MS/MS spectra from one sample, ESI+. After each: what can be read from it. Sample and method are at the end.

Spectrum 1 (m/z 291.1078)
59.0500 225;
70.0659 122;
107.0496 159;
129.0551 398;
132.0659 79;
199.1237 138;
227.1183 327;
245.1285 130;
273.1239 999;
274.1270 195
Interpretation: Neutral losses: C6H10O5 to 129.0551. Low-mass fragments fit 132.0659 C5H10NO3+, 129.0551 C6H9O3+, 107.0496 C7H7O+, 70.0659 C4H8N+. Formula: undetermined. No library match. Retention 4.2 min.

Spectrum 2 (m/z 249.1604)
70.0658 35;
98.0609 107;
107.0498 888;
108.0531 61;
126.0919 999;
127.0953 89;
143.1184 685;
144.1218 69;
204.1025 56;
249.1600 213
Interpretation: C14H21N2O2+; most likely C14H20N2O2 as [M+H]+. No structure assigned. Confidence 0.87. Retention 4.1 min.
Peaks: 249.1600: C14H21N2O2+ precursor; 204.1025: C12H14NO2+; 143.1184: C7H15N2O+; 126.0919: C7H12NO+; 107.0498: C7H7O+; 98.0609: C5H8NO+

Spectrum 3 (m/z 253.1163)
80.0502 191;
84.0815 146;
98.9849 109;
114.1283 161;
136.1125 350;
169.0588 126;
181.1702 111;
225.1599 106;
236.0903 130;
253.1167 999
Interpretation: C10H18N2NaO4+; most likely C10H18N2O4 as [M+Na]+. No structure assigned. This ion alone may not settle the call. Confidence 0.72. Retention 4.2 min.
Peaks: 253.1167: C10H18N2NaO4+ precursor; 236.0903: C10H15NNaO4+; 169.0588: C5H10N2NaO3+; 136.1125: C9H14N+; 114.1283: C7H16N+; 84.0815: C5H10N+; 80.0502: C5H6N+

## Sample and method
Organism or sample type: Cyrtopodium glutiniferum
Mass spectrometer: Q Exactive Plus
Study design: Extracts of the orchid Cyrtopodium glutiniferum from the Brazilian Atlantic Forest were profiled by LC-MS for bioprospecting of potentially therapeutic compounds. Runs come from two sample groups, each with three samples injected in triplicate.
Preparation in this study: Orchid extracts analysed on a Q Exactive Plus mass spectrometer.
Title: Cyrtopodium glutiniferum Atlantic Forest
